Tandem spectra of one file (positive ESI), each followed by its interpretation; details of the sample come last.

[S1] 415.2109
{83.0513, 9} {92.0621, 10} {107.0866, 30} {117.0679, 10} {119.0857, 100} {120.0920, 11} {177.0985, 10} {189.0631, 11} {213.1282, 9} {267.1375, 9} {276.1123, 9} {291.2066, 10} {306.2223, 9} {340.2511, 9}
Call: C24H31O6+; most likely C24H30O6 as [M+H]+. No structure assigned. Estimated probability 0.77. Elutes at 5.5 min.
Peak formulas, by exact mass: 267.1375: C18H19O2+ (C6H12O4 lost); 213.1282: C15H17O+; 119.0857: C9H11+; 92.0621: C7H8+•

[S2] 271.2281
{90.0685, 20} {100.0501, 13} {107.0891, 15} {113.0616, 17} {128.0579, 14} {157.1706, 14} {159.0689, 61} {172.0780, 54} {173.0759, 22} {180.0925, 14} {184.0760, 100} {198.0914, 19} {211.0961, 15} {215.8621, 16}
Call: No confident match or formula. Elutes at 6.0 min.

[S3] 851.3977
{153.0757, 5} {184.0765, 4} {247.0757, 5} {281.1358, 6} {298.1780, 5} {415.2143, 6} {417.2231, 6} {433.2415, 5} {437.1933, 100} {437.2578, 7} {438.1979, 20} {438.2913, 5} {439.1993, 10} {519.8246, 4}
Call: Best ion formula, uncertain: C48H60NaO12+. A better scan would help confirm this. Estimated probability 0.77. Elutes at 6.1 min.
Peak formulas, by exact mass: 415.2143: C17H35O11+; 281.1358: C13H22NaO5+; 247.0757: C17H11O2+; 153.0757: C5H13O5+

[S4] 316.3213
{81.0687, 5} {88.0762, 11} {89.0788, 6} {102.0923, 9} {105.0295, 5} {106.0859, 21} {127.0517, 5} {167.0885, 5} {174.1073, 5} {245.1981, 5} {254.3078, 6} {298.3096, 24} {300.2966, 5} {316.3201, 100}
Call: The ion is C19H42NO2+. Elutes at 6.4 min.

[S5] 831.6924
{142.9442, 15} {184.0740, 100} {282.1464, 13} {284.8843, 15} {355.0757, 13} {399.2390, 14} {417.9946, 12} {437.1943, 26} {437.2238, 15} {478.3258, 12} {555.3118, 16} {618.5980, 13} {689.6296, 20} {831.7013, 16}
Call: Best ion formula, uncertain: C47H96N2O7P+. A better scan would help confirm this. Elutes at 6.4 min.

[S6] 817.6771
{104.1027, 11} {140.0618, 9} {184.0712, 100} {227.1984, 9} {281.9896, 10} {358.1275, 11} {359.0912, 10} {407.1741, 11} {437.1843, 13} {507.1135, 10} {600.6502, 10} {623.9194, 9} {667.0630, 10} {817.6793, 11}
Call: Best ion formula, uncertain: C46H94N2O7P+. Elutes at 6.5 min.

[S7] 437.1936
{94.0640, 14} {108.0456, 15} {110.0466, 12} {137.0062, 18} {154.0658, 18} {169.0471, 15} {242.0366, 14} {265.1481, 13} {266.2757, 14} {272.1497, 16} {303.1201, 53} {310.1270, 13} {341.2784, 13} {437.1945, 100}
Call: Best ion formula, uncertain: C24H30NaO6+. Another ion of the same compound would help confirm this. Some main peaks are unassigned, so the spectrum may be mixed. Elutes at 6.7 min.

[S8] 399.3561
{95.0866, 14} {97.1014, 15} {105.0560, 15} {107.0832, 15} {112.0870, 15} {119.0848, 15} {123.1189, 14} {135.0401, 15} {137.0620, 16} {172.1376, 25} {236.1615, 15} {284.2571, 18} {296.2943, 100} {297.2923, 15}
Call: Best ion formula, uncertain: C23H47N2O3+. A better scan would help confirm this. Some main peaks are unassigned, so the spectrum may be mixed. Elutes at 6.9 min.

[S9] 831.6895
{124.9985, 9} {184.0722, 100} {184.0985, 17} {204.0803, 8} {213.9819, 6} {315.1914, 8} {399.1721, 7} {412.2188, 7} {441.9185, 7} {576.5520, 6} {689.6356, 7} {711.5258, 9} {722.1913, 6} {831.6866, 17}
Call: Best ion formula, uncertain: C47H96N2O7P+. A better scan would help confirm this. Estimated probability 0.68. Elutes at 7.0 min.
Peak formulas, by exact mass: 831.6866: precursor; 204.0803: C15H10N+; 184.0985: C12H12N2+•; 124.9985: C4HN2O3+

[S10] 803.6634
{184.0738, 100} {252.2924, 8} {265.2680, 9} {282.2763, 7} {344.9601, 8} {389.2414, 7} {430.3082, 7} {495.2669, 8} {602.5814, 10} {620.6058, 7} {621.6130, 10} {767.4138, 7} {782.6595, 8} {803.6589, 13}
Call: Best ion formula, uncertain: C45H92N2O7P+. Elutes at 7.1 min.
Peak formulas, by exact mass: 803.6589: precursor; 602.5814: C44H74+•

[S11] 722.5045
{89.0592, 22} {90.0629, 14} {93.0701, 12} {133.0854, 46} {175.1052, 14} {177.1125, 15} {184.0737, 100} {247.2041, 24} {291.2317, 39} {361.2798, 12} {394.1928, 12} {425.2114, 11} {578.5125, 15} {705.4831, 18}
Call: Small ions: 93.0701 C7H9+, 89.0592 C4H9O2+. Possible markers: 89.0592 (polyethylene glycol unit). Elutes at 7.3 min.

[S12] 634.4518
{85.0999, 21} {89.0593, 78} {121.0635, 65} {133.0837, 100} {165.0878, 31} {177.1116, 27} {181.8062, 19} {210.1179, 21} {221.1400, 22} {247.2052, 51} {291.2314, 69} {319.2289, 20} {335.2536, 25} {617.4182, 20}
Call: The ion is C33H64NO10+. Elutes at 7.4 min.

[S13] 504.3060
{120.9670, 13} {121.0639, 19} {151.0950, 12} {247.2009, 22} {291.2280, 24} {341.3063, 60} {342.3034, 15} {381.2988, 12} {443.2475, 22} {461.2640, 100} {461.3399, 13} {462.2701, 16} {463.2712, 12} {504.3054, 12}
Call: Probably LPE 18:0, C23H48NO7P, as [M+Na]+. Estimated probability 0.81. Elutes at 7.4 min.
Peak formulas, by exact mass: 504.3054: precursor; 461.2640: C21H43NaO7P+ (C2H5N lost); 381.2988: C21H42NaO4+ (C2H6NO3P lost); 341.3063: C21H41O3+ (C2H7NNaO4P lost); 291.2280: C17H32NaO2+; 121.0639: C8H9O+

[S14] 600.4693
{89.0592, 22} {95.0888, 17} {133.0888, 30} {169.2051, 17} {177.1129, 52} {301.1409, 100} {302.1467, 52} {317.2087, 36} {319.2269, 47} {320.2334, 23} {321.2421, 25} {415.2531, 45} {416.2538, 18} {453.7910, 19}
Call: The ion is C30H66NO10+. Elutes at 7.5 min.

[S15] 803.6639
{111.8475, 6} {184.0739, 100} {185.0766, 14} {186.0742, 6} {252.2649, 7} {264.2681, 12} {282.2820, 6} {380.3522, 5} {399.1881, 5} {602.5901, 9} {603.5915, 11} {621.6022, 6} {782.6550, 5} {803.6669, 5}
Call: Best ion formula, uncertain: C45H92N2O7P+. Elutes at 7.6 min.
Peak formulas, by exact mass: 803.6669: precursor; 380.3522: C24H46NO2+; 264.2681: C18H34N+

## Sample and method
Study organism: Pseudomonas aeruginosa group
MS platform: maXis
Health: cystic fibrosis
Material: sputum culture in artificial CF medium
Setting: pH 6
Project: WinCF pH Experiments
Repository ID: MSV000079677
